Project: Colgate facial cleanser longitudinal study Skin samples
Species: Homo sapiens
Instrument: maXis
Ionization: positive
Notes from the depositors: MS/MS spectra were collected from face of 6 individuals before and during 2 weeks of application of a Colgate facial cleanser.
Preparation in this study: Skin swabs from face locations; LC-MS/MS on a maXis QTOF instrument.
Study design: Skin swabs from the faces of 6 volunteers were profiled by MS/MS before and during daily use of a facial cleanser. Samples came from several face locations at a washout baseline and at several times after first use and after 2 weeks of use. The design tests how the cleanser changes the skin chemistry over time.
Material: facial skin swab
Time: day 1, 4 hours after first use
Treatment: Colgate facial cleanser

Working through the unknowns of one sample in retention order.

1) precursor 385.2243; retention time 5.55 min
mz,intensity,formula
133.0847,12,C6H13O3+
151.0968,21,C6H15O4+
155.1763,5,
243.2283,3,
282.2775,14,
305.2662,100,C17H37O4+
306.2691,23,
369.2754,3,
Interpretation: [M+H]+ of C17H36O7S; a weak lead is 2-[2-(2-undecoxyethoxy)ethoxy]ethyl hydrogen sulfate, CCCCCCCCCCCOCCOCCOCCOS(=O)(=O)O or something close to it. This scan alone may not settle the call. (p = 0.60).
Possible structures for C17H36O7S [M+H]+ (probability): 2-[2-(2-undecoxyethoxy)ethoxy]ethyl hydrogen sulfate, CCCCCCCCCCCOCCOCCOCCOS(=O)(=O)O 60%; other 40%

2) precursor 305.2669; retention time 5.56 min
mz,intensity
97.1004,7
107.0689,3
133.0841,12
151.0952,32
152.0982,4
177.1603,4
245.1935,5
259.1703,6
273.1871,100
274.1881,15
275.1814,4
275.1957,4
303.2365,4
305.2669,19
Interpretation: Likely formula C17H36O4 ([M+H]+, ion C17H37O4+). Much of the strong signal is not assigned to this ion.

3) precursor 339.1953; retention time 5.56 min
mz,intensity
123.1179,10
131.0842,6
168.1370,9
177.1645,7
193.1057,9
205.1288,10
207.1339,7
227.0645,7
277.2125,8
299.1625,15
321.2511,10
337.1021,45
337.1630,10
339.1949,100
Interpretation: Fragments with one fitting formula: 123.1179 C9H15+.

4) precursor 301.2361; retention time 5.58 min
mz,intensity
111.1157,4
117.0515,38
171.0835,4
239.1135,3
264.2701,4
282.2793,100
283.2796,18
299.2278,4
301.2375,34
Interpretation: Best ion formula, uncertain: C17H33O4+. This spectrum alone may not be enough to confirm it. Much of the strong signal is not assigned to this ion.

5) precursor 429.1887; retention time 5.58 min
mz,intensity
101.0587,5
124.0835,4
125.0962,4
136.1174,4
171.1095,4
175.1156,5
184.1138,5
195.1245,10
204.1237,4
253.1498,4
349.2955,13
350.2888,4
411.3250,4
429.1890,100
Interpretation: Best ion formula, uncertain: C22H30NaO7+. This scan alone may not settle the call.

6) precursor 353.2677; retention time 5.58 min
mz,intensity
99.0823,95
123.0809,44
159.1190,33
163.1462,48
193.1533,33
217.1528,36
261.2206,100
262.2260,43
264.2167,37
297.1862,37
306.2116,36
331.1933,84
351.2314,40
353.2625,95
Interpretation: Fragments with one fitting formula: 123.0809 C8H11O+.

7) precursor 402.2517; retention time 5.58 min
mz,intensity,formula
123.1169,10,C9H15+
155.1014,7,
165.0869,8,
189.0277,8,
213.1871,9,
233.2193,7,
239.1635,8,C14H23O3+
281.2144,7,
302.6973,7,
303.1314,8,
305.2689,100,C17H37O4+
306.2671,8,
323.2996,8,
400.3044,10,
Interpretation: Likely formula C17H36O7S ([M+NH4]+, ion C17H40NO7S+). This scan alone may not settle the call. (p = 0.79).
Possible structures for C17H36O7S [M+NH4]+ (probability): 2-[2-(2-undecoxyethoxy)ethoxy]ethyl hydrogen sulfate, CCCCCCCCCCCOCCOCCOCCOS(=O)(=O)O 34%; other 66%

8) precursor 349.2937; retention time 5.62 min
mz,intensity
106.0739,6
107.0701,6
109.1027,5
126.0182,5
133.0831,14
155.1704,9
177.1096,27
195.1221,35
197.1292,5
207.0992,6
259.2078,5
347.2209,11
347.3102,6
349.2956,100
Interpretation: Likely formula C19H40O5 ([M+H]+, ion C19H41O5+).

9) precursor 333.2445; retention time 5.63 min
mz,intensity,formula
97.1028,4,
119.0843,3,
133.0977,4,
185.0807,5,
253.2075,5,
287.2402,7,C17H35OS+
288.2399,5,
296.2832,3,
297.2223,5,C18H33OS+
315.2348,100,C18H35O2S+
316.2403,14,
333.2480,14,C18H37O3S+ (precursor)
Interpretation: Best ion formula, uncertain: C18H37O3S+. (p = 0.68).
Possible structures for C18H36O3S [M+H]+ (probability): 2-hexadecylsulfinylacetic acid, CCCCCCCCCCCCCCCCS(=O)CC(=O)O 12%; other 88%

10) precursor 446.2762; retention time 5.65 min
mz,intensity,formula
101.0744,4,
133.0836,13,
149.1316,4,C11H17+
177.1088,7,
195.1211,13,
199.2044,4,
211.1344,4,
261.2354,4,
272.1861,4,
349.2928,100,C19H41O5+
350.2976,38,
366.3193,30,
367.3207,7,
444.2749,4,
Interpretation: Best ion formula, uncertain: C19H44NO8S+. Another ion of the same compound would help confirm this. (p = 0.86)

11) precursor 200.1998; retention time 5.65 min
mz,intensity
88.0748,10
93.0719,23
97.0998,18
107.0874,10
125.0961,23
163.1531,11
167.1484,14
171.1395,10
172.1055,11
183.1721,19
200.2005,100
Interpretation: Likely formula C12H25NO ([M+H]+, ion C12H26NO+).

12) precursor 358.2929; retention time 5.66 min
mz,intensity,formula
95.0879,13,
104.0698,99,C4H10NO2+
109.0612,11,
117.0909,12,C6H13O2+
122.0832,14,
123.1202,14,
126.0611,11,
187.1303,11,
200.1781,16,
225.1324,15,
279.2415,11,
323.2311,17,
340.2837,14,C20H38NO3+
358.2932,100,C20H40NO4+ (precursor)
Interpretation: Best ion formula, uncertain: C20H40NO4+. (p = 0.84)

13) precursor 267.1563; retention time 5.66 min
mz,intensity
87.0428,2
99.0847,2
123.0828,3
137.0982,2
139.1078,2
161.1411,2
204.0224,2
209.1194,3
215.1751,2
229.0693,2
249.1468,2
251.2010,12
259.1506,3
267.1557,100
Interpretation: Precursor loses H2O to 249.1468. Fragments with one fitting formula: 87.0428 C4H7O2+.

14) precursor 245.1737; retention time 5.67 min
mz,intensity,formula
97.0982,6,
107.0838,6,
125.0949,15,C8H13O+
135.0818,4,
139.1076,3,
153.0884,12,
171.1011,6,C9H15O3+
171.1409,4,
199.1288,13,
217.1429,100,C11H21O4+
218.1454,11,
231.1568,4,
245.1729,17,C13H25O4+ (precursor)
Interpretation: Likely formula C13H24O4 ([M+H]+, ion C13H25O4+). This scan alone may not settle the call. (p = 0.90).
Possible structures for C13H24O4 [M+H]+ (probability): Diethyl azelate, CCOC(=O)CCCCCCCC(=O)OCC 11%; diethyl 2-hexylpropanedioate, CCCCCCC(C(=O)OCC)C(=O)OCC 5%; other 84%

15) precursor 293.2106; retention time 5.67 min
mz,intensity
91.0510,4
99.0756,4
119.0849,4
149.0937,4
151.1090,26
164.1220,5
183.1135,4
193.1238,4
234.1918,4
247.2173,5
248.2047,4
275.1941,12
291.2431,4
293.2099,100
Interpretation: Best ion formula, uncertain: C18H29O3+.

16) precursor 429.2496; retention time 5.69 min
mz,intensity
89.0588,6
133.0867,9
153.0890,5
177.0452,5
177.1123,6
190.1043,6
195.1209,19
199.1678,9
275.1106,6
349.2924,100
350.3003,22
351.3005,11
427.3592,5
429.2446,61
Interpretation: Formula candidates: C19H43O6P2+ (64% of fragment height). Precursor loses SO3 to 349.2924. Fragments with one fitting formula: 89.0588 C4H9O2+.

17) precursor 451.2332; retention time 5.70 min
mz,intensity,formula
107.0811,3,
199.1662,18,
200.1703,3,
371.2744,100,C19H40NaO5+
372.2766,26,
449.2458,4,
451.2371,4,C19H40NaO8S+ (precursor)
Interpretation: Likely formula C19H40O8S ([M+Na]+, ion C19H40NaO8S+). Another ion of the same compound would help confirm this. (p = 0.87)

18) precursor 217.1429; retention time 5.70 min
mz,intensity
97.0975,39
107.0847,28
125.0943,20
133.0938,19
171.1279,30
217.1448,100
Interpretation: Best ion formula, uncertain: C11H21O4+.

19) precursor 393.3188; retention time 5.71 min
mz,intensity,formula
89.0562,10,
133.0850,26,
135.0996,7,
153.0896,6,C9H13O2+
155.1462,6,
155.1784,7,C11H23+
163.0768,6,
177.0531,6,
177.1106,21,
239.1486,57,C10H23O6+
243.2296,6,C15H31O2+
244.2271,6,
391.2426,6,
393.3191,100,C21H45O6+ (precursor)
Interpretation: Likely formula C21H44O6 ([M+H]+, ion C21H45O6+). This scan alone may not settle the call. (p = 0.86).
Possible structures for C21H44O6 [M+H]+ (probability): 2-[2-[2-[2-(2-undecoxyethoxy)ethoxy]ethoxy]ethoxy]ethanol, CCCCCCCCCCCOCCOCCOCCOCCOCCO 30%; CCCCCCCC(C)CCOCCOCCOCCOCCOCCO 6%; CCCCCCCCC(C)COCCOCCOCCOCCOCCO 5%; CCCCCCC(C)CCCOCCOCCOCCOCCOCCO 4%; CCCCCCCCCC(C)OCCOCCOCCOCCOCCO 3%; other 52%

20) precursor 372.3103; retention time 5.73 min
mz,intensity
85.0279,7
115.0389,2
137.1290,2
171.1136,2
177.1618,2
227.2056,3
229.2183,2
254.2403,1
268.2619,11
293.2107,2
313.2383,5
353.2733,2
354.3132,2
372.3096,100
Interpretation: Best ion formula, uncertain: C21H42NO4+.

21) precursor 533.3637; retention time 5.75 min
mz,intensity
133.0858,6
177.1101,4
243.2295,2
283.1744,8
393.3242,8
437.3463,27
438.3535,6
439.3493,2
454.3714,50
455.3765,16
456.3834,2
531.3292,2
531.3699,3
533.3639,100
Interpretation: Best ion formula, uncertain: C26H54NaO9+.

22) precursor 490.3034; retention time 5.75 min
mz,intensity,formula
97.1021,14,C7H13+
163.1361,11,
166.0918,10,
167.1029,11,
177.1089,13,
181.0546,10,
239.1503,15,C10H23O6+
333.2071,15,
393.3176,100,C21H45O6+
395.3301,16,
410.3464,46,
411.3577,11,
487.3658,10,
488.3683,11,
Interpretation: Likely formula C21H44O9S ([M+NH4]+, ion C21H48NO9S+). This scan alone may not settle the call. (p = 0.88).
Possible structures for C21H44O9S [M+NH4]+ (probability): CCCCCCCCCCCOCCOCCOCCOCCOCCOS(=O)(=O)O (in silico) 14%; other 86%

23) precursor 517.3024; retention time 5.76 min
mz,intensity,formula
89.0592,3,
133.0855,12,C6H13O3+
177.1113,13,C8H17O4+
239.1425,4,
243.2313,8,C15H31O2+
283.1742,15,
437.3460,100,C23H49O7+
438.3491,17,
439.3540,5,
Interpretation: Likely formula C23H48O10S ([M+H]+, ion C23H49O10S+). (p = 0.89).
Possible structures for C23H48O10S [M+H]+ (probability): CCCCCCCCCCCOCCOCCOCCOCCOCCOCCOS(=O)(=O)O (in silico) 18%; other 82%

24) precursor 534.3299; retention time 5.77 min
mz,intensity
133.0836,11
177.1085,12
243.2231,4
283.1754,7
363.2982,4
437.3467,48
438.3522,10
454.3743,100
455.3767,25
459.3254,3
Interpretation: Likely formula C23H48O10S ([M+NH4]+, ion C23H52NO10S+).

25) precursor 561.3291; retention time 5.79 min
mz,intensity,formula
89.0614,4,
133.0865,13,C6H13O3+
177.1134,8,
199.2037,5,C13H27O+
243.2292,6,
287.2548,7,
327.1986,19,C14H31O8+
393.3252,3,
441.3118,3,
481.3715,100,C25H53O8+
482.3743,30,
483.3776,8,
561.3325,9,
Interpretation: Best ion formula, uncertain: C25H53O11S+. Another ion of the same compound would help confirm this. (p = 0.58)

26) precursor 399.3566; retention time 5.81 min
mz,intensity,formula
296.2935,100,C19H38NO+
297.2971,19,
399.3565,30,C23H47N2O3+ (precursor)
Interpretation: [M+H]+ of C23H46N2O3; probably pendecamaine, CCCCCCCCCCCCCCCC(=O)NCCC[N+](C)(C)CC(=O)[O-] or a near isomer. Likely class: Carboxylic acids and derivatives. (p = 0.80).
Possible structures for C23H46N2O3 [M+H]+ (probability): pendecamaine, CCCCCCCCCCCCCCCC(=O)NCCC[N+](C)(C)CC(=O)[O-] 80%; other 20%

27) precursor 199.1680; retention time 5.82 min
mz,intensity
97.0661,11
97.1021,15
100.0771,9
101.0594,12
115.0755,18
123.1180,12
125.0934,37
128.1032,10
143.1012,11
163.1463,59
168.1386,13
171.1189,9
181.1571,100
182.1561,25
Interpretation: [M+H]+ of C12H22O2; a weak lead is gamma-Dodecalactone, CCCCCCCCC1CCC(=O)O1 or something close to it.

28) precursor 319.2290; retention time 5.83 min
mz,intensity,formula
93.0714,4,
111.0766,4,
125.0935,4,
259.2077,5,
273.1848,3,
287.2021,100,C19H27O2+
288.2074,15,
319.2278,44,
Interpretation: Best ion formula, uncertain: C20H31O3+. This scan alone may not settle the call. (p = 0.70).
Possible structures for C20H30O3 [M+H]+ (probability): ethyl 8-(4-tert-butylphenyl)-8-oxooctanoate, CCOC(=O)CCCCCCC(=O)c1ccc(C(C)(C)C)cc1 9%; ethyl 7-oxo-7-(4-pentylphenyl)heptanoate, CCCCCc1ccc(C(=O)CCCCCC(=O)OCC)cc1 5%; other 86%

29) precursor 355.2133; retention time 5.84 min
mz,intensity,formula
89.0608,15,C4H9O2+
93.0685,5,C7H9+
107.0688,100,C4H11O3+
138.1354,5,
187.0253,26,C4H11O6S+
214.1445,5,
249.1623,6,
263.2425,6,
275.2548,25,
307.1942,5,C15H31O4S+
340.1728,5,
353.2000,6,
353.2352,10,
353.2620,6,
Interpretation: Best ion formula, uncertain: C16H35O6S+. This scan alone may not settle the call. (p = 0.69).
Possible structures for C16H34O6S [M+H]+ (probability): 2-(2-dodecoxyethoxy)ethyl hydrogen sulfate, CCCCCCCCCCCCOCCOCCOS(=O)(=O)O 24%; dodecyl 2-(2-hydroxyethoxy)ethyl sulfate, CCCCCCCCCCCCOS(=O)(=O)OCCOCCO 9%; other 67%
